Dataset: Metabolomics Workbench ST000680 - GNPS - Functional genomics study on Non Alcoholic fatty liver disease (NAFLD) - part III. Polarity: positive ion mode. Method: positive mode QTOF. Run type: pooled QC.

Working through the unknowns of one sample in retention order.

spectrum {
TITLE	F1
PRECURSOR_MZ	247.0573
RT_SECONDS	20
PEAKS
m/z 80.9741 intensidad 59 (H2O3P+)
m/z 98.9842 intensidad 716 (H4O4P+)
m/z 159.0921 intensidad 50
m/z 173.0202 intensidad 618 (C3H10O6P+ (loss of C3H6O2))
m/z 188.0717 intensidad 59
m/z 201.1033 intensidad 30
m/z 247.0571 intensidad 999 (C6H16O8P+ (precursor))
}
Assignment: [M+H]+ of C6H15O8P; best candidate, uncertain: glycero-3-phospho-(1'-glycerol), O=P(O)(OCC(O)CO)OCC(O)CO. Confidence 0.50.
Candidates for C6H15O8P [M+H]+, with the chance of each: glycero-3-phospho-(1'-glycerol), O=P(O)(OCC(O)CO)OCC(O)CO 0.50; bis(1,3-dihydroxypropan-2-yl) hydrogen phosphate, O=P(O)(OC(CO)CO)OC(CO)CO 0.15; other 0.35

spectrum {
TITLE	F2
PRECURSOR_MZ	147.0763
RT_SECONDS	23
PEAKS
m/z 56.0524 intensidad 99
m/z 84.0442 intensidad 809 (C4H6NO+ (loss of CH5NO2))
m/z 104.9913 intensidad 59
m/z 130.0506 intensidad 999 (C5H8NO3+ (loss of NH3))
m/z 147.0760 intensidad 568 (C5H11N2O3+ (precursor))
}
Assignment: [M+H]+ of C5H10N2O3, probably Glutamine, NC(=O)CCC(N)C(=O)O. Confidence 0.90.
Candidates for C5H10N2O3 [M+H]+, with the chance of each: Glutamine, NC(=O)CCC(N)C(=O)O 0.90; other 0.10

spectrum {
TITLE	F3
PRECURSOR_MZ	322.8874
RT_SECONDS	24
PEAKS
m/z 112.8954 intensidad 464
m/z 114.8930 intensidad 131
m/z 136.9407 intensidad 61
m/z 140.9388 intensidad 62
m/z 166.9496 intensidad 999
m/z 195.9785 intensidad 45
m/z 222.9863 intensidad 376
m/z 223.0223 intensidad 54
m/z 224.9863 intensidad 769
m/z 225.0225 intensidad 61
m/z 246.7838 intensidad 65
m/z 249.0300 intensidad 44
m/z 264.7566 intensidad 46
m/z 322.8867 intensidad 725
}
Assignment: Likely inorganic or metal-containing ion. Confidence 0.80.

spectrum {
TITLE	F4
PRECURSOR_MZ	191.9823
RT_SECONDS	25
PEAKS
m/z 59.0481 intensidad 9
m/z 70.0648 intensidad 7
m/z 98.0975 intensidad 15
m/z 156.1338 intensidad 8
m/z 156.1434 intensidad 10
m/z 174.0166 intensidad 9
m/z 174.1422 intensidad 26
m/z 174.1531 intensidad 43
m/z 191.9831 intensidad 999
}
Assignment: No confident formula. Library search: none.

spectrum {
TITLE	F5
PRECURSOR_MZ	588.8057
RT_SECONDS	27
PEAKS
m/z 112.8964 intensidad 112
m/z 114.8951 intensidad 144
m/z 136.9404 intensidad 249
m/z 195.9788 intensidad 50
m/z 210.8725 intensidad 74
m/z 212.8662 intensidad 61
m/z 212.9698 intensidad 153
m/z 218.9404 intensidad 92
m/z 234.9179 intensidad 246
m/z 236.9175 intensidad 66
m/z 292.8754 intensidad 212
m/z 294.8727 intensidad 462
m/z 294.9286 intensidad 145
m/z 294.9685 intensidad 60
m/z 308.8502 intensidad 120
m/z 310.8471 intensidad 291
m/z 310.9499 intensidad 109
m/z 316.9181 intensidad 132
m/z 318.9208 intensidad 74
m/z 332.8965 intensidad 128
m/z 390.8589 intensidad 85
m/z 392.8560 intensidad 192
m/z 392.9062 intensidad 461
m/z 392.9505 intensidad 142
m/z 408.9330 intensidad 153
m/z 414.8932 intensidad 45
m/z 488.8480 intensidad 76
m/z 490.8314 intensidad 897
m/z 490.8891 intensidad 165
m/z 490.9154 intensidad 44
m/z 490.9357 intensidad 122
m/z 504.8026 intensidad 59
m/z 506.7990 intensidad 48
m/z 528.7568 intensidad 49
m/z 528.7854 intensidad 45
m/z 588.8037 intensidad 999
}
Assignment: Likely inorganic or metal-containing ion. Confidence 0.80.

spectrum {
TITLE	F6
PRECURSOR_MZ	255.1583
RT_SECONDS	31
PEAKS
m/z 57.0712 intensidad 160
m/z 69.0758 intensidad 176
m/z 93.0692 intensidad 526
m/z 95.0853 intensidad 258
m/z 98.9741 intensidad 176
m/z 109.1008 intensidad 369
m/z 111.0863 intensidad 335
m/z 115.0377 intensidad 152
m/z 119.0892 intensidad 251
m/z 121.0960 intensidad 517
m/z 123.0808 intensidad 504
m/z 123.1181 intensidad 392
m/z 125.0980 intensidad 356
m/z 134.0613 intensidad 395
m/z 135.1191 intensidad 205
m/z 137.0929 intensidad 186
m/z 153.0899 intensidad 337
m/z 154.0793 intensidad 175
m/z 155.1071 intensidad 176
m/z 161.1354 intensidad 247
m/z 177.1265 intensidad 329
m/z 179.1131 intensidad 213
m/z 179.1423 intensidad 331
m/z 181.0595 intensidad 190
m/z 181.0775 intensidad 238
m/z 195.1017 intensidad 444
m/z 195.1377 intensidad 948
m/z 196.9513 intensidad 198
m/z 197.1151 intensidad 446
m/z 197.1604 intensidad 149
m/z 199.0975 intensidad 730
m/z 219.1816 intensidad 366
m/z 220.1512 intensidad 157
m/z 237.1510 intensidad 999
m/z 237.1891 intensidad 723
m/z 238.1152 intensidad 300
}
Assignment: Precursor loses HCl to 219.1816, C2H4O2 to 195.1377, C6H10O4 to 109.1008. Small ions: 155.1071 C9H15O2+, 109.1008 C8H13+, 95.0853 C7H11+. No confident formula. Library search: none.

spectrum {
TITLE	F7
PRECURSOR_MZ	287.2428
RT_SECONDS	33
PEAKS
m/z 59.0649 intensidad 25
m/z 72.0437 intensidad 26 (C3H6NO+)
m/z 100.0773 intensidad 278
m/z 112.8947 intensidad 30
m/z 123.0849 intensidad 23
m/z 139.9989 intensidad 24
m/z 171.1485 intensidad 502 (C9H19N2O+)
m/z 186.0070 intensidad 59
m/z 203.1375 intensidad 52
m/z 227.1363 intensidad 21
m/z 245.1492 intensidad 92
m/z 252.2036 intensidad 35
m/z 269.2364 intensidad 28
m/z 270.1593 intensidad 45
m/z 270.2073 intensidad 29
m/z 270.2225 intensidad 43
m/z 287.2433 intensidad 999 (C14H31N4O2+ (precursor))
}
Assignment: Likely formula C14H30N4O2 ([M+H]+, ion C14H31N4O2+). This scan alone may not settle the call. Confidence 0.73.
Candidates for C14H30N4O2 [M+H]+, with the chance of each: N1,N12-Diacetylspermine, CC(=O)NCCCNCCCCNCCCNC(C)=O 0.51; other 0.49

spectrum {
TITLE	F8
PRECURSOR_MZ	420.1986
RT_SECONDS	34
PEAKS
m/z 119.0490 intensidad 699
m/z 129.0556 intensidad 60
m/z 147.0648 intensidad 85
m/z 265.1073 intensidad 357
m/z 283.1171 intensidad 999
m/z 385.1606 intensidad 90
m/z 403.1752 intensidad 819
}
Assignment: Tentative formulas, best first: C20H31NNaO7+ (84% of fragment height). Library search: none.

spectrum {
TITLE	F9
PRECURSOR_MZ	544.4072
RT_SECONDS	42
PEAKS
m/z 87.0562 intensidad 24
m/z 89.0612 intensidad 23
m/z 119.0871 intensidad 8
m/z 129.1020 intensidad 79
m/z 130.0995 intensidad 85
m/z 130.1593 intensidad 58
m/z 133.0852 intensidad 31 (C6H13O3+)
m/z 158.1642 intensidad 43
m/z 177.1093 intensidad 19
m/z 201.1809 intensidad 18
m/z 221.1361 intensidad 13
m/z 245.2131 intensidad 17 (C17H27N+•)
m/z 265.1661 intensidad 7 (C12H25O6+)
m/z 309.1799 intensidad 8
m/z 328.2065 intensidad 10
m/z 371.2359 intensidad 7
m/z 415.2568 intensidad 82
m/z 415.2796 intensidad 9
m/z 438.1857 intensidad 7
m/z 485.1579 intensidad 9
m/z 489.1396 intensidad 11
m/z 491.1428 intensidad 12
m/z 527.2394 intensidad 7
m/z 527.3766 intensidad 162 (C26H55O10+ (loss of NH3))
m/z 542.6447 intensidad 16
m/z 544.4034 intensidad 999 (C26H58NO10+ (precursor))
}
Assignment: Tentative composition C26H58NO10+. This spectrum alone may not be enough to confirm it. Confidence 0.77.

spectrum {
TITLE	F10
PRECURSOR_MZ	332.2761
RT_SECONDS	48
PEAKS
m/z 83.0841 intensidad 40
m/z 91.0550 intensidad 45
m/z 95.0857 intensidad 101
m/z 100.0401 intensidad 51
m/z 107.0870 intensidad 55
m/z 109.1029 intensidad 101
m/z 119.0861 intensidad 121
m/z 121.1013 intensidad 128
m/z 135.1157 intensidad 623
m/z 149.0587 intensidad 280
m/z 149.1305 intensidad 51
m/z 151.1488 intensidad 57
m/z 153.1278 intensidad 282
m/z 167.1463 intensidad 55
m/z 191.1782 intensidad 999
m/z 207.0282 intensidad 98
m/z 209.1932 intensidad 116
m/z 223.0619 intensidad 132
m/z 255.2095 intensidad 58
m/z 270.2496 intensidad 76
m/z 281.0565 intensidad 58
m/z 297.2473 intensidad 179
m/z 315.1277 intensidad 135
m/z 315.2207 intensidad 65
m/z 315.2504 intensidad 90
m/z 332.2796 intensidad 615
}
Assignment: Likely metal adduct ion. This scan alone may not settle the call. Confidence 0.71.

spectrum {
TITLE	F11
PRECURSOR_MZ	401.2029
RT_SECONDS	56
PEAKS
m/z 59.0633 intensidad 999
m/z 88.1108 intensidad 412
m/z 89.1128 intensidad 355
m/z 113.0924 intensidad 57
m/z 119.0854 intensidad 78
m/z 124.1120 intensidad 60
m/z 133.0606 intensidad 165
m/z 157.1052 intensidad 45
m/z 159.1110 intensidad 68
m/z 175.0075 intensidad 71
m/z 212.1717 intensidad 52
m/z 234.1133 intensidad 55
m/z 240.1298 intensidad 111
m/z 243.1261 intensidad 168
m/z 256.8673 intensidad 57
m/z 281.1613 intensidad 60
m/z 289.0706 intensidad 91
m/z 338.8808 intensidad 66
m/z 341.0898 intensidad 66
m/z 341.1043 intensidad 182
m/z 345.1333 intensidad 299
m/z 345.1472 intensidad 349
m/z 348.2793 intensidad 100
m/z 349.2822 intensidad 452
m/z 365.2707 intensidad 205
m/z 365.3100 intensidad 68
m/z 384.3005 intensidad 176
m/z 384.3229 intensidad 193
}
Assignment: Small ions: 124.1120 C8H14N+, 119.0854 C9H11+. No confident formula. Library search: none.

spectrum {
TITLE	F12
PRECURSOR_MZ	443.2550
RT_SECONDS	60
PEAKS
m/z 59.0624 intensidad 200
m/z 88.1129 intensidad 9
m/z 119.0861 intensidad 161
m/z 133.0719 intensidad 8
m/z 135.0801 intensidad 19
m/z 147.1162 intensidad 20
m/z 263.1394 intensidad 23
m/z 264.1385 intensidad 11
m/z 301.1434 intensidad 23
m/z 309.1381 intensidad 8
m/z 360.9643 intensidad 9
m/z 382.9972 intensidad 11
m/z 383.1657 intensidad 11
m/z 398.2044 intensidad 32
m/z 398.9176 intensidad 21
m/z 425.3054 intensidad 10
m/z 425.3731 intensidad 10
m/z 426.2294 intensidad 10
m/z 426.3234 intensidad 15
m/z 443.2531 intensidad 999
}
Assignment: Small ions: 147.1162 C11H15+, 119.0861 C9H11+. No confident formula. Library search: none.

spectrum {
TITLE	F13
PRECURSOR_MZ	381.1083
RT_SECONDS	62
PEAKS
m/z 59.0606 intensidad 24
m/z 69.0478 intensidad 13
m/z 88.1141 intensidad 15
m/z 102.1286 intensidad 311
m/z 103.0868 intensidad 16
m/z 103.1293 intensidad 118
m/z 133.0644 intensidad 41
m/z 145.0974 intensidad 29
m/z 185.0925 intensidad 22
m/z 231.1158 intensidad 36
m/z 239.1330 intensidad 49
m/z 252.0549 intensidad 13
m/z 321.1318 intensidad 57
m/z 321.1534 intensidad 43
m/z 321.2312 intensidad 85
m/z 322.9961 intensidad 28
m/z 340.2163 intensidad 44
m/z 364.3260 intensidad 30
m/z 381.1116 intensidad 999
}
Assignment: Small ions: 103.0868 C4H11N2O+, 102.1286 C6H16N+, 59.0606 C2H7N2+. No confident formula. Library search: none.

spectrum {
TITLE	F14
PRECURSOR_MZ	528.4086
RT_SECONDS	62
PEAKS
m/z 89.0604 intensidad 32 (C4H9O2+)
m/z 133.0869 intensidad 46 (C6H13O3+)
m/z 177.1125 intensidad 44 (C8H17O4+)
m/z 229.2155 intensidad 18 (C14H29O2+)
m/z 245.2090 intensidad 12
m/z 265.1654 intensidad 19 (C12H25O6+)
m/z 283.1676 intensidad 27
m/z 309.1978 intensidad 10
m/z 327.2053 intensidad 10
m/z 371.2291 intensidad 129 (C16H35O9+)
m/z 427.1566 intensidad 9
m/z 467.3582 intensidad 14 (C24H51O8+ (loss of C2H7NO))
m/z 511.3861 intensidad 226 (C26H55O9+ (loss of NH3))
m/z 519.8384 intensidad 18
m/z 528.4121 intensidad 999 (C26H58NO9+ (precursor))
}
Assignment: [M+NH4]+ of C26H54O9; a weak lead is CCCCCCCCCCOCCOCCOCCOCCOCCOCCOCCOCCO or something close to it. Likely class: Organooxygen compounds. Confidence 0.55.
Candidates for C26H54O9 [M+NH4]+, with the chance of each: CCCCCCCCCCOCCOCCOCCOCCOCCOCCOCCOCCO 0.55; CC(C)CCCCCCCOCCOCCOCCOCCOCCOCCOCCOCCO 0.04; CCCCCC(CCC)COCCOCCOCCOCCOCCOCCOCCOCCO 0.04; other 0.37

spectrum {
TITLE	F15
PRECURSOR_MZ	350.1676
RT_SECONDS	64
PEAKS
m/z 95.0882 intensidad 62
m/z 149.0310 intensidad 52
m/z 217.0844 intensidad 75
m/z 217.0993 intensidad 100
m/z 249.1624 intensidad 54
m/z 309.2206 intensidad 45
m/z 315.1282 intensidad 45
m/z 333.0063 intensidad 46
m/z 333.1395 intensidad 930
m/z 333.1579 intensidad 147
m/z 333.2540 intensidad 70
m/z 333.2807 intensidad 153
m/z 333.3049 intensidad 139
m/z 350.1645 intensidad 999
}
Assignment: Precursor loses NH3 to 333.1395. No confident formula. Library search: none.

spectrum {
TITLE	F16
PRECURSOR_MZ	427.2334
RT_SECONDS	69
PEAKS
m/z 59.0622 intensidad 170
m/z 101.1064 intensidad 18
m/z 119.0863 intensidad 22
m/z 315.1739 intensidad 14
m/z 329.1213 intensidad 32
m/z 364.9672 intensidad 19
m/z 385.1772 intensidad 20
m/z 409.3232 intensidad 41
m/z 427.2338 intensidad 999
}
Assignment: Small ions: 119.0863 C9H11+, 101.1064 C5H13N2+. No confident formula. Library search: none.
